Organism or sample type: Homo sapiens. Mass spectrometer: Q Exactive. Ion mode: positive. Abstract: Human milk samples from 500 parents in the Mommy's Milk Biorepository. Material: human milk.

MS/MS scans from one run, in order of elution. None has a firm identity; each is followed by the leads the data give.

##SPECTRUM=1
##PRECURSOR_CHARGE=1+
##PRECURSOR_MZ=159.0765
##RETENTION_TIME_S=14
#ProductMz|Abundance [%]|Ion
81.0450|12.4|C4H5N2+ loss of C2H6O3
95.0605|30.0|C5H7N2+ loss of CH2O2 + H2O
101.0599|5.0|C5H9O2+ loss of CH2N2O
111.0554|89.5|C5H7N2O+ loss of CH4O2
112.0588|5.4|
123.0554|100.0|C6H7N2O+ loss of 2 H2O
124.0588|7.2|
141.0660|99.0|C6H9N2O2+ loss of H2O
142.0693|6.8|
159.0767|7.0|C6H11N2O3+ precursor
Result: Likely 1-(1H-imidazol-4-yl)propane-1,2,3-triol, OCC(O)C(O)c1c[nH]cn1 (C6H10N2O3, [M+H]+).
Structure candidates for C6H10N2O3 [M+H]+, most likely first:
- 1-(1H-imidazol-4-yl)propane-1,2,3-triol, OCC(O)C(O)c1c[nH]cn1 74%
- something else 26%

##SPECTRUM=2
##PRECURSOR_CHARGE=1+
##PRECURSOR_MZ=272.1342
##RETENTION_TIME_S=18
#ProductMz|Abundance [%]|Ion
57.0341|42.0|C3H5O+
61.0289|48.1|C2H5O2+
75.0444|45.8|C3H7O2+
85.0286|83.5|C4H5O2+
91.0391|80.1|C3H7O3+
93.0547|100.0|C3H9O3+
97.0285|47.3|C5H5O2+
127.0391|41.0|C6H7O3+
145.0497|57.3|C6H9O4+
163.0603|45.2|C6H11O5+
Result: [M+NH4]+ of C9H18O8; a weak lead is 2-(alpha-galactosyl)glycerol, OCC(CO)OC1OC(CO)C(O)C(O)C1O or something close to it.
Structure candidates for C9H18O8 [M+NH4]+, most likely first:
- 2-(alpha-galactosyl)glycerol, OCC(CO)OC1OC(CO)C(O)C(O)C1O 61%
- OCC(O)COC1OC(CO)C(O)C(O)C1O 19%
- something else 20%

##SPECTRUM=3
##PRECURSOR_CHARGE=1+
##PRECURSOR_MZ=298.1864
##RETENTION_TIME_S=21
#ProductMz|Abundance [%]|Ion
61.0290|15.8|C2H5O2+
85.0286|100.0|C4H5O2+
91.0391|42.7|C3H7O3+
97.0286|36.7|C5H5O2+
103.0391|85.6|C4H7O3+
127.0392|37.9|C6H7O3+
145.0498|52.5|C6H9O4+
163.0604|64.0|C6H11O5+
166.0726|18.7|
298.1864|24.4|C12H28NO7+ precursor
Result: Tentative composition C12H28NO7+.
Structure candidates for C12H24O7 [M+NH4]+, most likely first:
- 2-(2-hydroxyhexoxy)-6-(hydroxymethyl)oxane-3,4,5-triol, CCCCC(O)COC1OC(CO)C(O)C(O)C1O 4%
- 2-(6-hydroxyhexoxy)-6-(hydroxymethyl)oxane-3,4,5-triol, OCCCCCCOC1OC(CO)C(O)C(O)C1O (in silico) 4%
- 2-(5-hydroxyhexoxy)-6-(hydroxymethyl)oxane-3,4,5-triol, CC(O)CCCCOC1OC(CO)C(O)C(O)C1O 3%
- something else 89%

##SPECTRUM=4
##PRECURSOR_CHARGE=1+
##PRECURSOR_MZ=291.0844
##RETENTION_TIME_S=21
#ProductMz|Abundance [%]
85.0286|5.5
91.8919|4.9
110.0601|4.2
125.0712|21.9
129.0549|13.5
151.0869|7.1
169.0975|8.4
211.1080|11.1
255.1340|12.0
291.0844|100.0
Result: Ion formula C10H20KO7+; adduct and structure open. Another ion of the same compound would help confirm this.

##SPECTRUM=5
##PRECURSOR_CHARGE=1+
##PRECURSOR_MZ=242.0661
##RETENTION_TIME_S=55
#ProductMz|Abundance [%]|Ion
60.0449|4.2|C2H6NO+
88.0395|6.1|C3H6NO2+
106.0500|25.7|C3H8NO3+
137.0235|100.0|C7H5O3+
138.0270|10.5|
224.0556|3.8|
242.0664|3.9|C10H12NO6+ precursor
Result: Tentatively N-(2,3-Dihydroxybenzoyl)-serine, O=C(NC(CO)C(=O)O)c1cccc(O)c1O (C10H11NO6, [M+H]+).
Structure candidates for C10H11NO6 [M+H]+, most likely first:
- N-(2,3-Dihydroxybenzoyl)-serine, O=C(NC(CO)C(=O)O)c1cccc(O)c1O 51%
- 2-[(2,4-dihydroxybenzoyl)amino]-3-hydroxypropanoic acid, O=C(NC(CO)C(=O)O)c1ccc(O)cc1O 14%
- 2-[(2,6-dihydroxybenzoyl)amino]-3-hydroxypropanoic acid, O=C(NC(CO)C(=O)O)c1c(O)cccc1O 7%
- something else 28%

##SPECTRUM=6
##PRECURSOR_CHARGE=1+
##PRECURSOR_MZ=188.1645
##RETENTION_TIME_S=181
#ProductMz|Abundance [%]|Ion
69.0702|8.5|C5H9+
72.0811|11.9|C4H10N+
81.0337|10.4|C5H5O+
94.0652|5.2|C6H8N+ loss of C4H14O2
100.1122|4.4|C6H14N+ loss of C4H8O2
125.0962|7.1|C8H13O+ loss of C2H9NO
142.0866|4.8|
142.1592|100.0|C9H20N+ loss of CH2O2
143.1625|14.7|
153.0912|9.2|
Result: C10H22NO2+; most likely C10H21NO2 as [M+H]+. No structure assigned.

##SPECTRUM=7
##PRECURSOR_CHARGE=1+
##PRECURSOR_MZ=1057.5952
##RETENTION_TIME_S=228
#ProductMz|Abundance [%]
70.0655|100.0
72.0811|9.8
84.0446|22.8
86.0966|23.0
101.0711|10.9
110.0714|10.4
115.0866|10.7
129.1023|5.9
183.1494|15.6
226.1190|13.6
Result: By mass alone: 129.1023 C6H13N2O+, 115.0866 C5H11N2O+, 110.0714 C5H8N3+, 101.0711 C4H9N2O+, 86.0966 C5H12N+, 84.0446 C4H6NO+, 72.0811 C4H10N+, 70.0655 C4H8N+. No confident formula. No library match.

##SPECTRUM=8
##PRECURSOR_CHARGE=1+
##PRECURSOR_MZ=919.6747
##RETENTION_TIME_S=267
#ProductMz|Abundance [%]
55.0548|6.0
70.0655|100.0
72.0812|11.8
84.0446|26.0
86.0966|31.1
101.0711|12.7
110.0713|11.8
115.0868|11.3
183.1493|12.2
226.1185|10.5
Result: By mass alone: 115.0868 C5H11N2O+, 110.0713 C5H8N3+, 101.0711 C4H9N2O+, 86.0966 C5H12N+, 84.0446 C4H6NO+, 72.0812 C4H10N+, 70.0655 C4H8N+. No confident formula. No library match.

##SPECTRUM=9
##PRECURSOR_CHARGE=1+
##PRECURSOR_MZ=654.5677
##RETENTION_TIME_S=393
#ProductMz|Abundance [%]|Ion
55.0548|21.7|C4H7+
57.0705|43.2|C4H9+
69.0703|26.3|C5H9+
71.0495|30.0|C4H7O+
71.0859|50.3|C5H11+
81.0701|41.6|C6H9+
95.0856|54.9|C7H11+
109.1015|35.1|C8H13+
121.1012|25.6|C9H13+
355.2844|100.0|C21H39O4+
Result: Tentative composition C39H76NO6+.

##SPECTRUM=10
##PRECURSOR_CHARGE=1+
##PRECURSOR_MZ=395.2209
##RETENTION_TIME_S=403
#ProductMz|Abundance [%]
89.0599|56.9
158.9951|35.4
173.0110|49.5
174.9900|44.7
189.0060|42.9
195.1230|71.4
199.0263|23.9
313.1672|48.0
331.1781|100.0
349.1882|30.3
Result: By mass alone: 89.0599 C4H9O2+. No confident formula. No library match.
